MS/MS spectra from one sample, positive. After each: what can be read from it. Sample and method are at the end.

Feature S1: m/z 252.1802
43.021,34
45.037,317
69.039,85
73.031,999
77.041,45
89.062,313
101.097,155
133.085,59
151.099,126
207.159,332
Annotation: Precursor loses CH3NO to 207.159. Fragments with one fitting formula: 89.062 C4H9O2+. RT 8.2 min.

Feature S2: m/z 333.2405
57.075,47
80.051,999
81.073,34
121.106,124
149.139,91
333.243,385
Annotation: Composition C19H34NaO3+; not identified further. Another ion of the same compound would help confirm this. Some main peaks are unassigned, so the spectrum may be mixed. RT 8.2 min.

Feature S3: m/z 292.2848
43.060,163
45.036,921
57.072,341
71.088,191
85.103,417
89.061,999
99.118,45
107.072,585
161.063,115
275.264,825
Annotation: Ion formula probably C16H38NO3+. Another ion of the same compound would help confirm this. Some main peaks are unassigned, so the spectrum may be mixed. RT 8.2 min.

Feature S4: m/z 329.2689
55.057,222
57.070,168 C4H9+
67.056,318 C5H7+
69.072,221
79.058,336
81.070,647 C6H9+
83.087,353 C6H11+
91.057,127
93.071,353 C7H9+
95.088,324
97.064,185 C6H9O+
97.102,393 C7H13+
98.984,385
107.088,401 C8H11+
109.102,267 C8H13+
111.081,140 C7H11O+
115.076,119 C6H11O2+
121.102,573 C9H13+
123.117,357 C9H15+
135.120,541
137.130,261
149.131,449
163.147,100 C12H19+ (loss of C7H18O4)
167.146,216 C11H19O+ (loss of C8H18O3)
219.209,557 C16H27+ (loss of C3H10O4)
237.218,631
237.230,257
311.265,999
Annotation: Composition C19H37O4+; not identified further. A better scan would help confirm this. Confidence 0.98. RT 8.2 min.

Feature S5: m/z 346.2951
55.057,177
67.056,49 C5H7+
69.071,155 C5H9+
79.056,113 C6H7+
80.051,87
81.071,248 C6H9+
83.089,245
85.104,55
93.068,158
93.076,43
95.085,102 C7H11+
97.103,133 C7H13+
98.985,60
109.098,125
121.102,66 C9H13+
123.119,125 C9H15+
125.094,100
135.116,191 C10H15+
137.132,70 C10H17+
139.114,53 C9H15O+
167.139,58
217.115,66
219.214,420 C16H27+ (loss of C3H13NO4)
237.224,540 C16H29O+ (loss of C3H11NO3)
283.284,50
310.287,53
311.261,999 C19H35O3+ (loss of H2O + NH3)
328.286,81 C19H38NO3+ (loss of H2O)
Annotation: Ion C19H40NO4+, likely [M+NH4]+ of C19H36O4; structure open. Likely class: Glycerolipids. Confidence 0.96. RT 8.2 min.

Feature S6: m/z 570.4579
45.038,34
89.060,239 C4H9O2+
131.076,31
133.086,323 C6H13O3+
177.113,174 C8H17O4+
179.065,36
181.089,45
221.136,50 C10H21O5+
227.199,30
239.148,31 C10H23O6+
242.249,47 C15H32NO+
243.253,31
279.237,34
290.266,29
291.275,91
317.271,95
327.212,36
371.227,775 C16H35O9+ (loss of C13H29N)
553.418,47
553.442,245
570.453,999 C29H64NO9+ precursor
Annotation: Ion C29H64NO9+, likely [M+NH4]+ of C29H60O9; structure open. Confidence 0.86. RT 8.2 min.
Candidates for C29H60O9 [M+NH4]+, with the chance of each: CCCCCCCCCCCC(C)OCCOCCOCCOCCOCCOCCOCCOCCO: 0.23 | CCCCCCCCCCCCCOCCOCCOCCOCCOCCOCCOCCOCCO: 0.06 | CCCCCCC(CCCCCC)OCCOCCOCCOCCOCCOCCOCCOCCO (in silico): 0.03 | not listed: 0.68

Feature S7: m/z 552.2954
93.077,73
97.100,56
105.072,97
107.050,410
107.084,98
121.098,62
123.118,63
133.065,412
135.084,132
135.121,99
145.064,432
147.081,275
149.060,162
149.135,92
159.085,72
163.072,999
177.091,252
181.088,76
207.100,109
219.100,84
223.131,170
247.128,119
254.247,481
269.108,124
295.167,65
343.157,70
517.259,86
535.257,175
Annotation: Fragments with one fitting formula: 123.118 C9H15+, 97.100 C7H13+. RT 8.3 min.

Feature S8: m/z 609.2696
135.124,8
246.232,13
263.235,22
280.270,19
281.268,17
312.280,12
476.206,24 C28H30NO6+ (loss of C7H7N3)
476.227,9 C32H30NO3+ (loss of C3H7N3O3)
478.235,28
485.233,52
485.250,22 C30H33N2O4+ (loss of C5H4N2O2)
486.211,11 C33H28NO3+ (loss of C2H9N3O3)
494.284,11 C32H36N3O2+ (loss of C3HNO4)
503.249,31
515.234,33
515.245,12
515.256,8
522.237,16 C32H32N3O4+ (loss of C3H5NO2)
531.235,216
541.201,24
548.239,16
550.246,84
559.212,24
559.241,78 C34H31N4O4+ (loss of CH6O2)
563.317,16
591.257,155 C35H35N4O5+ (loss of H2O)
591.289,41
609.268,999 C35H37N4O6+ precursor
Annotation: Ion formula probably C35H37N4O6+. Likely class: Tetrapyrroles and derivatives. Confidence 0.57. RT 8.3 min.

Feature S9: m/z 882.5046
87.082,37 C5H11O+
127.039,53 C6H7O3+
173.152,114 C10H21O2+
195.103,20 C11H15O3+
223.100,18
229.145,138 C12H21O4+
241.108,65 C12H17O5+
259.118,13
277.128,25 C12H21O7+
283.156,17 C15H23O5+
343.213,71 C18H31O6+
348.252,16
355.155,21 C21H23O5+
355.178,114 C18H27O7+
373.191,31
391.199,28 C18H31O9+
451.236,21 C24H35O8+
469.243,410
487.255,33 C24H39O10+
505.263,56 C24H41O11+
603.353,17 C27H55O14+
619.320,30 C26H51O16+
619.347,19
829.444,14
847.472,67 C42H71O17+ (loss of H2O + NH3)
882.509,999 C42H76NO18+ precursor
Annotation: Ion formula probably C42H76NO18+. Confidence 0.67. RT 8.3 min.

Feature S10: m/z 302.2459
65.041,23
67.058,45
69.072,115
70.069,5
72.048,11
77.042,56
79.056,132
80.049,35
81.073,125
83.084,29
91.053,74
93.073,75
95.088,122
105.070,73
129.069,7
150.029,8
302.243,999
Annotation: Composition C18H33NNaO+; not identified further. Another ion of the same compound would help confirm this. RT 8.3 min.

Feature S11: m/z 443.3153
113.024,396 C5H5O3+
133.102,32
153.056,38
167.071,999 C9H11O3+
181.087,52 C10H13O3+
195.102,44 C11H15O3+
223.138,31
237.148,33
343.219,33
343.235,60
369.247,34
425.306,809 C28H41O3+ (loss of H2O)
443.321,553 C28H43O4+ precursor
Annotation: [M+H]+ of C28H42O4; a weak lead is C=C1CCC2C(C)(CCC=C(C)C)C(O)CCC2(C)C1Cc1c(OC)oc(C)c(C)c1=O or something close to it. Likely class: Prenol lipids. Confidence 0.51. RT 8.3 min.
Candidates for C28H42O4 [M+H]+, with the chance of each: C=C1CCC2C(C)(CCC=C(C)C)C(O)CCC2(C)C1Cc1c(OC)oc(C)c(C)c1=O: 0.38 | not listed: 0.62

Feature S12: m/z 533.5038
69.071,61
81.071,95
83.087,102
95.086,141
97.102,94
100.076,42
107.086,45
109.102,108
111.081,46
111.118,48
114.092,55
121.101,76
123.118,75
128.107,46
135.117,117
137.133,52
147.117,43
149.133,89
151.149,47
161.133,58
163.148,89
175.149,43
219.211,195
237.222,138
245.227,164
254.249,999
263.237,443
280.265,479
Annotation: Formula candidates: C34H65N2O2+, score 0.51. If C34H65N2O2+: assigned ions: 280.265 C18H34NO+, 263.237 C18H31O+, 254.249 C16H32NO+, 245.227 C18H29+, 237.222 C16H29O+, 219.211 C16H27+, 175.149 C13H19+, 163.148 C12H19+, 161.133 C12H17+, 151.149 C11H19+, 149.133 C11H17+, 147.117 C11H15+, 137.133 C10H17+, 135.117 C10H15+, 128.107 C7H14NO+, 123.118 C9H15+, 121.101 C9H13+, 114.092 C6H12NO+, 111.118 C8H15+, 111.081 C7H11O+, 109.102 C8H13+, 107.086 C8H11+, 100.076 C5H10NO+, 97.102 C7H13+, 95.086 C7H11+, 83.087 C6H11+, 81.071 C6H9+, 69.071 C5H9+. RT 8.3 min.

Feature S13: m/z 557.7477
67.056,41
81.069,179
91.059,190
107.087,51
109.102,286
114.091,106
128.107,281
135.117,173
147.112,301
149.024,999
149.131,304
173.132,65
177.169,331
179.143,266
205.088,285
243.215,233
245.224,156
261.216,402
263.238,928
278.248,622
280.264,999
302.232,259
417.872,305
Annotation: Fragments with one fitting formula: 147.112 C6H15N2O2+, 107.087 C8H11+. RT 8.3 min.

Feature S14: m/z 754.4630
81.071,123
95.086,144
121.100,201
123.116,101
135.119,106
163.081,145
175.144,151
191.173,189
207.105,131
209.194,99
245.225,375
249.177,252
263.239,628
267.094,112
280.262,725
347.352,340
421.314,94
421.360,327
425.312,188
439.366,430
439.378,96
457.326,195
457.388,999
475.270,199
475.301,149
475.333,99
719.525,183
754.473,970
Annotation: Fragments with one fitting formula: 135.119 C10H15+. RT 8.3 min.

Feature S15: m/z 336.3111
70.042,8
99.093,18 C5H11N2+
112.063,12
124.087,19 C6H10N3+
126.104,19 C6H12N3+
155.155,46 C9H19N2+ (loss of C10H19N3)
168.125,29 C7H14N5+ (loss of C12H24)
180.150,24 C10H18N3+ (loss of C9H20N2)
224.188,135 C11H22N5+ (loss of C8H16)
280.250,260 C15H30N5+ (loss of C4H8)
336.312,999 C19H38N5+ precursor
Annotation: [M+H]+ of C19H37N5; best candidate, uncertain: 2-N,2-N,4-N,4-N-tetrabutyl-1,3,5-triazine-2,4-diamine, CCCCN(CCCC)c1ncnc(N(CCCC)CCCC)n1. Confidence 0.59. RT 8.3 min.
Candidates for C19H37N5 [M+H]+, with the chance of each: 2-N,2-N,4-N,4-N-tetrabutyl-1,3,5-triazine-2,4-diamine, CCCCN(CCCC)c1ncnc(N(CCCC)CCCC)n1: 0.59 | CC(C)CN(CC(C)C)c1ncnc(N(CC(C)C)CC(C)C)n1 (in silico): 0.03 | not listed: 0.38

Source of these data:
Acquired on: TripleTOF 5600
Run details: method: positive mode, TripleTOF 5600; run type: pooled QC
Data set: Nitrogen deposition soil samples
